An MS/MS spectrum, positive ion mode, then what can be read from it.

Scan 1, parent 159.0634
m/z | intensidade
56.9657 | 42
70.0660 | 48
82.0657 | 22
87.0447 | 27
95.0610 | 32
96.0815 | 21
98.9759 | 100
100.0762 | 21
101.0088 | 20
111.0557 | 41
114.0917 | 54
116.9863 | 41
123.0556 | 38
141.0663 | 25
By mass alone: 111.0557 C5H7N2O+, 95.0610 C5H7N2+, 87.0447 C4H7O2+, 82.0657 C5H8N+. No formula scored well. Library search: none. Collision energy 27.5.

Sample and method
Source given for the study: Calliandra haematocephala
MS platform: Q Exactive
Title: Reference metabolome of Calliandra haematocephala, several tissues, redundant spectra removed
